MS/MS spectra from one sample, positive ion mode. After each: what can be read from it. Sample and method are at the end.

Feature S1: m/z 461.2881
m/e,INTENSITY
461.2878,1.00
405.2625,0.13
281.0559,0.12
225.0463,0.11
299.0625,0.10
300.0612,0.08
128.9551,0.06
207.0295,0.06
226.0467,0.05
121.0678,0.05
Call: Likely siloxane background ion. This scan alone may not settle the call. It comes off at 456 s.

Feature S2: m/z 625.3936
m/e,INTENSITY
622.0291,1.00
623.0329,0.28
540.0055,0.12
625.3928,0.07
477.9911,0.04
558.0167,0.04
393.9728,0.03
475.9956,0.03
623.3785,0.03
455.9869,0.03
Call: The ion is C32H58NaO10+. This ion alone may not settle the call. Some main peaks are unassigned, so the spectrum may be mixed. It comes off at 432 s.

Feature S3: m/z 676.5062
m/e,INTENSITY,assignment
133.0861,1.00,
333.2813,0.86,C22H37O2+
205.1586,0.59,C14H21O+
233.1921,0.58,C16H25O+
89.0609,0.46,
261.2218,0.41,C18H29O+
Call: Tentative composition C36H70NO10+. It comes off at 456 s.
Candidates for C36H66O10 [M+NH4]+, with the chance of each: CCCCCCCCCCCCc1ccc(OCCOCCOCCOCCOCCOCCOCCOCCOCCO)cc1 (6%) | CC(C)(C)c1cc(C(C)(C)C)c(OCCOCCOCCOCCOCCOCCOCCOCCOCCO)c(C(C)(C)C)c1 (in silico) (4%) | something else (90%)

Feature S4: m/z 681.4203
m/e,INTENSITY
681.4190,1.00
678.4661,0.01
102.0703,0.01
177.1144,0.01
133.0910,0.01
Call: The ion is C35H62NaO11+. This ion alone may not settle the call. It comes off at 444 s.

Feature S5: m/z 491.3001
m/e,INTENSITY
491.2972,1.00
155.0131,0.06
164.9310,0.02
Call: Tentative composition C26H44NaO7+. This scan alone may not settle the call. It comes off at 436 s.

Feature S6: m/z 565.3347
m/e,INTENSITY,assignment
565.3348,1.00,precursor
227.0896,0.01,C9H16NaO5+
563.3541,0.01,
315.1449,0.01,
562.3679,0.01,
243.1197,0.01,C19H15+
Call: C29H50NaO9+; most likely C29H50O9 as [M+Na]+. No structure assigned. This ion alone may not settle the call. It comes off at 427 s.

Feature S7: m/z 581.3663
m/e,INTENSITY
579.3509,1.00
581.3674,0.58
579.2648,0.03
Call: Tentative composition C30H54NaO9+. This ion alone may not settle the call. It comes off at 431 s.

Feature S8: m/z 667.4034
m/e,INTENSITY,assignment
667.4028,1.00,precursor
133.0869,0.03,
89.0608,0.03,C4H9O2+
177.1121,0.03,C8H17O4+
664.4587,0.02,
277.2119,0.02,
665.4175,0.02,
147.0831,0.02,
282.9325,0.01,
Call: Tentatively CCCCCCCCc1ccc(OCCOCCOCCOCCOCCOCCOCCOCCOCCOC(C)=O)cc1 or a related isomer (C34H60O11, [M+Na]+). This ion alone may not settle the call. It comes off at 429 s.

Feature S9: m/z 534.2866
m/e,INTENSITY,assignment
534.2868,1.00,precursor
475.3056,0.06,C26H44NaO6+ (loss of CHNS)
531.3895,0.03,
532.3967,0.02,
476.3053,0.01,
422.1674,0.01,C19H29NNaO6S+ (loss of C8H16)
139.0076,0.01,C3H7O4S+
195.0039,0.01,
177.1175,0.01,
Call: Tentative composition C27H45NNaO6S+. This scan alone may not settle the call. It comes off at 447 s.

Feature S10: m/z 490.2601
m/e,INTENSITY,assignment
490.2599,1.00,precursor
431.2774,0.06,C24H40NaO5+ (loss of CHNS)
487.3600,0.02,
378.1343,0.01,C17H25NNaO5S+ (loss of C8H16)
432.2787,0.01,
488.3644,0.01,
121.1065,0.01,
Call: Tentative composition C25H41NNaO5S+. This ion alone may not settle the call. It comes off at 446 s.

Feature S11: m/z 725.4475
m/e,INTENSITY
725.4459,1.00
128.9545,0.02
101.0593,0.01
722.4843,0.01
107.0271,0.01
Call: Tentative composition C43H67O5P2+. This scan alone may not settle the call. It comes off at 442 s.

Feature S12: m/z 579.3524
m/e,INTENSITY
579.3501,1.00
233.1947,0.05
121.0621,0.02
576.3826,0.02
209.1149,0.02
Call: The ion is C30H52NaO9+. This ion alone may not settle the call. It comes off at 432 s.

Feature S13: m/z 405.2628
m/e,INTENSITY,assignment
405.2619,1.00,precursor
403.2468,0.14,
129.0191,0.09,C5H5O4+
185.0815,0.08,C9H13O4+
139.0040,0.05,
293.1355,0.03,
244.0990,0.03,
Call: Tentative composition C22H38NaO5+. This scan alone may not settle the call. It comes off at 441 s.
Candidates for C22H38O5 [M+Na]+, with the chance of each: misoprostol, CCCCC(C)(O)CC=CC1C(O)CC(=O)C1CCCCCCC(=O)OC (17%) | 4-(12-hydroxyoctadec-9-enoxy)-4-oxobut-2-enoic acid, CCCCCCC(O)CC=CCCCCCCCCOC(=O)C=CC(=O)O (3%) | something else (80%)

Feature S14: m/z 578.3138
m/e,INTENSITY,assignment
578.3126,1.00,precursor
519.3309,0.05,C28H48NaO7+ (loss of CHNS)
520.3328,0.01,
Call: Tentative composition C29H49NNaO7S+. This ion alone may not settle the call. It comes off at 443 s.

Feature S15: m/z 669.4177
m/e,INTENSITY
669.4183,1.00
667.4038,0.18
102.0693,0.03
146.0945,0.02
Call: Tentative composition C34H62NaO11+. This ion alone may not settle the call. It comes off at 433 s.

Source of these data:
Source: Homo sapiens
Acquired on: maXis
Preparation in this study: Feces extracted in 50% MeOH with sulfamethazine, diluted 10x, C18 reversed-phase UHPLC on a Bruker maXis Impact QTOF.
Treatment: with buffer
Clinical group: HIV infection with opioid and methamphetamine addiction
Method: C18 RP-UHPLC, Bruker maXis Impact
Material: feces
Extract: 50% methanol
Dataset: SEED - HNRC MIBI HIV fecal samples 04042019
Keywords: CMI, SEED, HIV, fecal, Human
